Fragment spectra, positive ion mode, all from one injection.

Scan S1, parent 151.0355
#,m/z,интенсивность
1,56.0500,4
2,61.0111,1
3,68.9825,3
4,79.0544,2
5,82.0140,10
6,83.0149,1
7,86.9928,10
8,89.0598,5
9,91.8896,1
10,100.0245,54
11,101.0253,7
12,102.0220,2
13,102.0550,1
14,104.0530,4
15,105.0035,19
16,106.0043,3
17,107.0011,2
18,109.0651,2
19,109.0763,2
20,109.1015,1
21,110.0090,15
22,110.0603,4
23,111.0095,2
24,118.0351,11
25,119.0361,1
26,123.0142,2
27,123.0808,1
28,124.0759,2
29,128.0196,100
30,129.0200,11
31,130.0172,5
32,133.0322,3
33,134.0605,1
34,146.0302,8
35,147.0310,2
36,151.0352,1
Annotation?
Probably not a sample metabolite as such: magnesium adduct ion, MgC5H7N2O2+. Estimated probability 0.79. Observed at 5.1 min.

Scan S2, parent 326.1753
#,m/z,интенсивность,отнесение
1,55.0548,5,C4H7+
2,69.0703,2,
3,70.0655,5,C4H8N+ pyrrolinium (proline/pyrrolidine immonium)
4,72.0811,13,C4H10N+ (piece *N1CCCC1)
5,79.0545,3,
6,81.0701,4,
7,86.0965,3,
8,93.0699,3,
9,95.0856,4,C7H11+
10,97.1013,2,
11,98.0602,100,C5H8NO+ (piece *C(=O)N1CCCC1)
12,99.0635,6,
13,103.0544,7,C8H7+
14,107.0858,4,
15,109.1014,4,
16,111.0807,3,
17,121.1014,3,
18,124.0762,7,C7H10NO+ (piece *C=CC(=O)N1CCCC1)
19,131.0496,50,C9H7O+ loss of C11H17NO2
20,132.0529,3,
21,133.1018,2,
22,135.0446,4,
23,137.0839,4,
24,145.1339,9,
25,150.0916,8,C9H12NO+ (piece *C=CC=CC(=O)N1CCCC1)
26,161.0599,33,C10H9O2+ (piece *CC=Cc1ccc2c(c1)OCO2)
27,162.0634,3,
28,165.1151,73,C10H15NO+•
29,166.1184,7,
30,204.1385,4,
31,227.1067,9,C15H15O2+ (piece *C=CC=CCCC=Cc1ccc2c(c1)OCO2)
32,255.1016,3,
33,279.2319,6,
34,307.2271,12,
35,308.2300,5,
36,326.1754,82,precursor
Identity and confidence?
Likely O=C(C=CC=CCCC=Cc1ccc2c(c1)OCO2)N1CCCC1 (C20H23NO3, [M+H]+). Estimated probability 0.71. Observed at 5.1 min.
Ranked candidates for C20H23NO3 [M+H]+: O=C(C=CC=CCCC=Cc1ccc2c(c1)OCO2)N1CCCC1, p=71%; other, p=29%

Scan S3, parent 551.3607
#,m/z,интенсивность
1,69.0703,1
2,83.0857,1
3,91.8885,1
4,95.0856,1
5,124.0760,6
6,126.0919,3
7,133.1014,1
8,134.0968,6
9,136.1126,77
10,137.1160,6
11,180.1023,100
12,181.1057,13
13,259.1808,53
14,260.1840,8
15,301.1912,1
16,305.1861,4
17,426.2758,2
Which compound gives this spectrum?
By mass alone: 136.1126 C9H14N+, 134.0968 C9H12N+, 124.0760 C7H10NO+. Observed at 4.9 min.

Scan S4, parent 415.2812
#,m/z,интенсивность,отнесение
1,69.0339,1,
2,69.0702,1,
3,70.0655,4,
4,71.0858,1,
5,81.0701,4,C6H9+
6,93.0700,1,
7,95.0856,3,C7H11+
8,97.1014,1,
9,105.0702,1,
10,107.0859,3,C8H11+
11,109.1014,3,C8H13+
12,111.0442,1,
13,115.0869,11,
14,116.0708,2,
15,119.0859,46,C9H11+
16,120.0893,5,
17,121.1014,2,
18,123.1169,1,
19,125.0965,2,
20,129.0551,1,
21,133.0650,1,
22,133.1016,2,
23,135.0805,3,C9H11O+
24,135.1172,2,
25,142.0269,2,
26,145.1015,2,
27,147.0653,1,
28,147.1172,2,
29,149.1328,2,
30,159.1170,2,
31,161.1327,2,
32,187.1488,1,
33,215.1796,4,C16H23+
34,357.2794,4,C24H37O2+ loss of H3NaO2
35,397.3109,3,
36,415.2823,100,precursor
Which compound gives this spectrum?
[M+Na]+ of C24H40O4; a weak lead is Hyodeoxycholic acid, CC(CCC(=O)O)C1CCC2C3CC(O)C4CC(O)CCC4(C)C3CCC12C or something close to it. A better scan would help confirm this. Estimated probability 0.68. Observed at 4.9 min.
Ranked candidates for C24H40O4 [M+Na]+: Deoxycholic acid, CC(CCC(=O)O)C1CCC2C3CCC4CC(O)CCC4(C)C3CC(O)C12C, p=15%; Hyodeoxycholic acid, CC(CCC(=O)O)C1CCC2C3CC(O)C4CC(O)CCC4(C)C3CCC12C, p=7%; CC(CCC(=O)O)C1CCC2C3CCC4CC(O)CCC4(C)C3C(O)CC12C, p=7%; 11beta,12beta-Dihydroxy-5beta-cholan-24-oic Acid, CC(CCC(=O)O)C1CCC2C3CCC4CCCCC4(C)C3C(O)C(O)C12C, p=7%; ChenoDeoxyCholic acid, CC(CCC(=O)O)C1CCC2C3C(O)CC4CC(O)CCC4(C)C3CCC12C, p=5%; other, p=59%

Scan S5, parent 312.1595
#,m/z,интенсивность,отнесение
1,69.0703,14,C5H9+
2,84.0809,7,C5H10N+ tetrahydropyridinium (piperidine type)
3,86.0966,8,C5H12N+ (piece *N1CCCCC1)
4,112.0759,54,C6H10NO+ (piece *C(=O)N1CCCCC1)
5,113.0792,3,
6,131.0495,8,C9H7O+ loss of C10H15NO2
7,138.0919,1,
8,141.0703,18,C11H9+ loss of C8H13NO3
9,142.0736,2,
10,159.0443,1,
11,161.0599,6,C10H9O2+ loss of C9H13NO
12,164.1073,5,C10H14NO+ (piece *C=CC=CC(=O)N1CCCCC1)
13,169.0650,50,C12H9O+ loss of C7H13NO2
14,170.0684,7,
15,187.0759,3,
16,197.0603,19,C13H9O2+ loss of C6H13NO
17,198.0637,3,
18,199.0760,19,C13H11O2+ (piece *C=CC=CC=Cc1ccc2c(c1)OCO2)
19,200.0792,2,
20,227.0704,100,C14H11O3+ (piece *C(=O)C=CC=CC=Cc1ccc2c(c1)OCO2)
21,228.0738,16,
22,229.0764,1,
23,312.1596,26,precursor
Annotation?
Likely Piperettine, O=C(C=CC=CC=Cc1ccc2c(c1)OCO2)N1CCCCC1 (C19H21NO3, [M+H]+). Likely class: Benzodioxoles. Estimated probability 0.72. Observed at 5.0 min.
Ranked candidates for C19H21NO3 [M+H]+: Piperettine, O=C(C=CC=CC=Cc1ccc2c(c1)OCO2)N1CCCCC1, p=72%; other, p=28%

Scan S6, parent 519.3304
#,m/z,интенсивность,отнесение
1,67.0546,5,C5H7+
2,81.0701,12,C6H9+
3,89.0598,5,
4,91.8885,7,
5,95.0857,9,C7H11+
6,101.0598,3,C5H9O2+
7,106.1429,3,
8,107.0857,6,C8H11+
9,109.1015,8,C8H13+
10,111.1411,3,
11,113.0600,4,C6H9O2+
12,119.0860,5,C9H11+
13,121.1017,5,C9H13+
14,124.1201,3,
15,133.1019,7,C10H13+
16,135.1171,3,C10H15+
17,141.9298,3,
18,149.0967,4,C10H13O+
19,149.1330,4,C11H17+
20,159.8957,3,
21,161.1331,3,C12H17+
22,175.1123,4,C12H15O+
23,176.9740,4,
24,205.1218,4,C13H17O2+
25,229.1340,9,
26,253.1412,7,C12H22NaO4+
27,261.1472,6,C14H22NaO3+
28,263.1623,27,C14H24NaO3+
29,265.1778,4,C14H26NaO3+
30,279.1570,10,C14H24NaO4+
31,281.1730,14,C14H26NaO4+
32,297.1675,8,C14H26NaO5+
33,413.7045,4,
34,449.2561,4,
35,503.3352,4,
36,519.3307,100,precursor
Annotation?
Best ion formula, uncertain: C28H48NaO7+. This ion alone may not settle the call. Estimated probability 0.69. Observed at 4.9 min.

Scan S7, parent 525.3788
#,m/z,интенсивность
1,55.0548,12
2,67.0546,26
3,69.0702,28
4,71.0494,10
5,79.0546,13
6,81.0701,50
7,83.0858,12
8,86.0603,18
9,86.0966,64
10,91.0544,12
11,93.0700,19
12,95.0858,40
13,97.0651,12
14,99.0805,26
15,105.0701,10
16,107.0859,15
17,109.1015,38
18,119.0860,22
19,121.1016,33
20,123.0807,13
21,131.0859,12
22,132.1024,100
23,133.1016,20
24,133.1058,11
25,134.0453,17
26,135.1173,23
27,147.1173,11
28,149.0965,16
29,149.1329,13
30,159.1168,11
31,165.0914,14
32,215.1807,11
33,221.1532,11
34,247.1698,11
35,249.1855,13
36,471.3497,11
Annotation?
By mass alone: 159.1168 C12H15+, 149.1329 C11H17+, 149.0965 C10H13O+, 147.1173 C11H15+, 135.1173 C10H15+, 133.1016 C10H13+, 132.1024 C6H14NO2+, 131.0859 C10H11+, 123.0807 C8H11O+, 121.1016 C9H13+, 119.0860 C9H11+, 109.1015 C8H13+, 107.0859 C8H11+, 105.0701 C8H9+, 99.0805 C6H11O+, 97.0651 C6H9O+, 95.0858 C7H11+, 93.0700 C7H9+, 91.0544 C7H7+, 86.0966 C5H12N+, 86.0603 C4H8NO+, 83.0858 C6H11+, 81.0701 C6H9+, 79.0546 C6H7+, 71.0494 C4H7O+, 69.0702 C5H9+, 67.0546 C5H7+, 55.0548 C4H7+. Often a marker: 86.0966 (leucine or isoleucine immonium); isomers are possible. Observed at 4.9 min.

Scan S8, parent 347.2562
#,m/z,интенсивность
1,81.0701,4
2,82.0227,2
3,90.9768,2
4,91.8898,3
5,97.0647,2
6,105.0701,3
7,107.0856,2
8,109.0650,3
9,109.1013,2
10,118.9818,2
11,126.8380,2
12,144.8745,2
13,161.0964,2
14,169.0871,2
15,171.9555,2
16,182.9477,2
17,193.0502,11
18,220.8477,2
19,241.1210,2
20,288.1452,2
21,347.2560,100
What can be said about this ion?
Best ion formula, uncertain: C20H36NaO3+. This ion alone may not settle the call. Observed at 5.1 min.

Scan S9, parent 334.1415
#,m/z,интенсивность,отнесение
1,55.0549,8,C4H7+
2,57.0705,7,C4H9+
3,69.0704,17,C5H9+
4,81.0703,22,C6H9+
5,83.0858,6,C6H11+
6,90.9768,5,
7,93.0700,27,C7H9+
8,95.0857,25,C7H11+
9,97.0289,10,C5H5O2+
10,97.0650,11,C6H9O+
11,97.1015,12,C7H13+
12,105.0702,9,C8H9+
13,107.0859,17,C8H11+
14,109.0652,5,C7H9O+
15,109.1017,18,C8H13+
16,113.0602,10,C6H9O2+
17,115.0759,6,C6H11O2+
18,119.0861,13,C9H11+
19,121.1015,26,C9H13+
20,122.1050,5,
21,123.1173,6,C9H15+
22,127.0759,7,C7H11O2+
23,129.0551,6,C6H9O3+
24,133.1020,13,C10H13+
25,135.1172,9,C10H15+ loss of C9H6NNaO3
26,137.0969,6,C9H13O+ loss of C10H8NNaO2
27,145.1018,6,C11H13+ loss of C8H8NNaO3
28,147.1174,13,C11H15+ loss of C8H6NNaO3
29,149.1330,8,C11H17+ loss of C8H4NNaO3
30,161.1328,10,C12H17+ loss of C7H4NNaO3
31,185.1334,6,C14H17+ loss of C5H4NNaO3
32,189.1648,16,
33,190.1679,6,
34,191.1801,10,
35,243.1213,6,
36,334.1417,100,precursor
What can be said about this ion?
Likely Piperettine, O=C(C=CC=CC=Cc1ccc2c(c1)OCO2)N1CCCCC1 (C19H21NO3, [M+Na]+). This ion alone may not settle the call. Estimated probability 0.72. Observed at 5.1 min.

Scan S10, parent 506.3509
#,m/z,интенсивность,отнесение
1,67.0546,13,C5H7+
2,69.0703,14,C5H9+
3,71.0495,9,C4H7O+
4,81.0701,28,C6H9+
5,83.0494,8,C5H7O+
6,84.0446,14,C4H6NO+
7,84.0810,8,C5H10N+
8,85.0649,9,C5H9O+
9,93.0701,19,C7H9+
10,95.0857,32,C7H11+
11,102.0550,19,C4H8NO2+
12,105.0703,12,C8H9+
13,107.0858,11,C8H11+
14,109.1015,27,C8H13+
15,119.0860,14,C9H11+
16,121.1016,18,C9H13+
17,130.0503,35,C5H8NO3+
18,131.0860,10,C10H11+
19,133.1016,16,C10H13+
20,135.1174,13,C10H15+
21,137.0966,11,C9H13O+
22,143.0859,11,C11H11+
23,145.1016,15,C11H13+
24,147.1174,11,C11H15+
25,148.0608,100,C5H10NO4+
26,149.1328,7,C11H17+
27,151.1116,8,C10H15O+
28,159.1171,17,C12H15+
29,161.1326,12,C12H17+
30,165.0913,11,C10H13O2+
31,185.1329,14,C14H17+
32,203.1435,8,C14H19O+
33,213.1650,9,C16H21+
34,221.1540,9,C14H21O2+
35,323.2735,12,C24H35+ loss of C5H13NO6
36,488.3383,24,C29H46NO5+ loss of H2O
Identity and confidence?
[M+H]+ of C29H47NO6; a weak lead is glutamylolithocholic acid, CC(CCC(=O)NC(CCC(=O)O)C(=O)O)C1CCC2C3CCC4CC(O)CCC4(C)C3CCC12C or something close to it. Estimated probability 0.50. Observed at 4.9 min.
Ranked candidates for C29H47NO6 [M+H]+: glutamylolithocholic acid, CC(CCC(=O)NC(CCC(=O)O)C(=O)O)C1CCC2C3CCC4CC(O)CCC4(C)C3CCC12C, p=27%; other, p=73%

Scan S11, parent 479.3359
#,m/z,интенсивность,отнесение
1,67.0547,20,C5H7+
2,69.0702,16,C5H9+
3,81.0702,38,C6H9+
4,85.0650,13,C5H9O+
5,87.0443,9,C4H7O2+
6,91.0542,8,C7H7+
7,91.8911,9,
8,93.0701,9,C7H9+
9,95.0857,44,C7H11+
10,97.0648,11,C6H9O+
11,99.0806,13,C6H11O+
12,101.0599,14,C5H9O2+
13,105.0701,11,C8H9+
14,107.0859,24,C8H11+
15,109.1015,29,C8H13+
16,119.0858,15,C9H11+
17,121.1016,14,C9H13+
18,123.0808,9,C8H11O+
19,123.1172,9,C9H15+
20,131.0859,13,C10H11+
21,133.1016,18,C10H13+
22,135.0811,9,C9H11O+
23,135.1172,12,C10H15+
24,137.1328,8,C10H17+
25,145.1015,16,C11H13+
26,147.1174,13,C11H15+
27,149.0965,18,C10H13O+
28,159.1171,15,C12H15+
29,161.1328,10,C12H17+
30,165.0914,100,C10H13O2+
31,166.0949,14,
32,175.1488,12,C13H19+
33,181.1012,8,C14H13+
34,189.1280,14,C13H17O+
35,203.1442,9,C14H19O+
36,205.1230,19,C13H17O2+
What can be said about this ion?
Best ion formula, uncertain: C28H47O6+. Estimated probability 0.81. Observed at 4.9 min.

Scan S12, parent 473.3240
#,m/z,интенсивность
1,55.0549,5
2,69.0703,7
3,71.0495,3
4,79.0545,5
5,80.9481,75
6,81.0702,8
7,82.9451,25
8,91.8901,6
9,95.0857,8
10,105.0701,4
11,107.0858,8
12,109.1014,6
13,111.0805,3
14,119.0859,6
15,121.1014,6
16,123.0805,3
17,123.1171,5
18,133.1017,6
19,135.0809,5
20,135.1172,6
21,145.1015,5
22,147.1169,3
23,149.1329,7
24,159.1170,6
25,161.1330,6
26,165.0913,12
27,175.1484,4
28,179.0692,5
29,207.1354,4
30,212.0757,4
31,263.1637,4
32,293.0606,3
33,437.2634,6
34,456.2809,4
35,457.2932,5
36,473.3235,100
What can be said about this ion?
The ion is C27H46NaO5+. This ion alone may not settle the call. Observed at 5.0 min.

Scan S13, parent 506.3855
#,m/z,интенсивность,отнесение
1,67.0547,11,C5H7+
2,69.0703,14,C5H9+
3,81.0701,30,C6H9+
4,83.0858,11,C6H11+
5,86.0966,92,C5H12N+
6,93.0701,17,C7H9+
7,95.0857,32,C7H11+
8,105.0700,13,C8H9+
9,107.0858,23,C8H11+
10,109.1014,15,C8H13+
11,119.0858,18,C9H11+
12,121.1015,19,C9H13+
13,123.1171,12,C9H15+
14,131.0859,10,C10H11+
15,132.1023,100,C6H14NO2+
16,133.1015,14,C10H13+
17,135.1173,20,C10H15+
18,145.1016,11,C11H13+
19,147.1172,17,C11H15+
20,149.0962,10,C10H13O+
21,151.0757,17,C9H11O2+
22,161.1326,17,C12H17+
23,173.1331,11,C13H17+
24,185.1332,12,C14H17+
25,187.1487,15,C14H19+
26,189.1642,11,C14H21+
27,201.1645,11,C15H21+
28,214.1444,13,C11H20NO3+
29,215.1800,18,C16H23+
30,229.1589,11,C16H21O+
31,229.1953,11,C17H25+
32,231.1747,11,C16H23O+
33,321.2589,22,
34,339.2690,28,
35,470.3635,51,C30H48NO3+ loss of 2 H2O
36,471.3669,19,
What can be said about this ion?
Likely leucinodeoxycholic acid, CC(C)CC(NC(=O)CCC(C)C1CCC2C3CCC4CC(O)CCC4(C)C3CC(O)C12C)C(=O)O or a close isomer (C30H51NO5, [M+H]+). Estimated probability 0.70. Observed at 5.1 min.
Ranked candidates for C30H51NO5 [M+H]+: leucinodeoxycholic acid, CC(C)CC(NC(=O)CCC(C)C1CCC2C3CCC4CC(O)CCC4(C)C3CC(O)C12C)C(=O)O, p=70%; Ile-DCA, CCC(C)C(NC(=O)CCC(C)C1CCC2C3CCC4CC(O)CCC4(C)C3CC(O)C12C)C(=O)O, p=3%; other, p=27%

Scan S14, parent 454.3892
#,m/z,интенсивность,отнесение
1,67.0547,10,C5H7+
2,69.0704,14,C5H9+
3,81.0701,22,C6H9+
4,83.0858,7,C6H11+
5,91.8893,9,
6,93.0702,12,C7H9+
7,95.0857,26,C7H11+
8,107.0859,13,C8H11+
9,109.1015,21,C8H13+
10,119.0861,10,C9H11+
11,121.1015,18,C9H13+
12,123.1174,8,C9H15+
13,133.1015,8,C10H13+
14,135.1174,12,C10H15+
15,145.1019,9,C11H13+
16,147.1173,11,C11H15+
17,149.1332,14,C11H17+
18,159.1175,8,C12H15+
19,160.0762,14,C10H10NO+
20,161.1329,11,C12H17+
21,163.1485,9,C12H19+
22,171.1175,9,C13H15+
23,175.1488,8,C13H19+
24,187.1489,9,C14H19+
25,201.1645,10,C15H21+
26,203.1801,9,C15H23+
27,213.1645,9,C16H21+
28,215.1802,11,C16H23+
29,227.1805,8,C17H23+
30,255.2111,11,
31,365.3207,100,C27H41+ loss of H11NO4
32,366.3239,35,
33,383.3313,63,C27H43O+ loss of H9NO3
34,384.3352,18,
35,401.3417,27,C27H45O2+ loss of 2 H2O + NH3
36,413.2678,9,
Best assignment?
Likely 5beta-cholestane-3alpha,7alpha,12alpha,26-tetrol, CC(CO)CCCC(C)C1CCC2C3C(O)CC4CC(O)CCC4(C)C3CC(O)C12C or a close isomer (C27H48O4, [M+NH4]+). Estimated probability 0.87. Observed at 5.0 min.
Ranked candidates for C27H48O4 [M+NH4]+: Cholestane-3,7,12,25-tetrol, CC(CCCC(C)(C)O)C1CCC2C3C(O)CC4CC(O)CCC4(C)C3CC(O)C12C, p=11%; 5beta-cholestane-3alpha,7alpha,12alpha,26-tetrol, CC(CO)CCCC(C)C1CCC2C3C(O)CC4CC(O)CCC4(C)C3CC(O)C12C, p=8%; 5beta-cholestane-3alpha,7alpha,12alpha,24-tetrol, CC(C)C(O)CCC(C)C1CCC2C3C(O)CC4CC(O)CCC4(C)C3CC(O)C12C, p=5%; 5beta-Cholestane-3alpha,7alpha,12alpha,23-tetrol, CC(C)CC(O)CC(C)C1CCC2C3C(O)CC4CC(O)CCC4(C)C3CC(O)C12C, p=3%; other, p=73%

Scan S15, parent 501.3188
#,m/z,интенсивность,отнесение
1,55.0548,8,C4H7+
2,63.0026,5,
3,63.9934,5,
4,67.0547,7,C5H7+
5,69.0702,15,C5H9+
6,73.0163,6,
7,79.0545,7,C6H7+
8,81.0701,22,C6H9+
9,83.0858,7,C6H11+
10,89.9314,6,
11,91.8889,12,
12,93.0701,19,C7H9+
13,95.0856,21,C7H11+
14,97.0651,11,C6H9O+
15,107.0856,12,C8H11+
16,107.9671,33,
17,109.1014,10,C8H13+
18,111.0440,6,C6H7O2+
19,119.0857,7,C9H11+
20,121.1015,9,C9H13+
21,133.1015,13,C10H13+
22,135.1172,9,C10H15+
23,143.0863,7,C11H11+
24,145.1017,9,C11H13+
25,173.1333,8,C13H17+
26,191.0686,18,C9H12NaO3+
27,191.1427,6,C13H19O+
28,216.1242,7,
29,221.1540,8,C14H21O2+
30,261.1463,7,C14H22NaO3+
31,264.7309,7,
32,397.2587,11,C22H37O6+ loss of C6H9Na
33,433.2792,15,
34,449.3236,7,
35,483.3121,8,
36,501.3187,100,precursor
What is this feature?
Best ion formula, uncertain: C28H46NaO6+. This ion alone may not settle the call. Estimated probability 0.89. Observed at 5.0 min.

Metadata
Source: Homo sapiens
MS platform: Q Exactive
Preparation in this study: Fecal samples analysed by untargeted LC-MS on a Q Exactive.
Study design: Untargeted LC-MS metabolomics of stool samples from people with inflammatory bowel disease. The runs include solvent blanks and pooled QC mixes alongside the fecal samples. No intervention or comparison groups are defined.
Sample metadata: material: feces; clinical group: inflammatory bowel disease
Study: IBD Stool Samples Metabolomics
Repository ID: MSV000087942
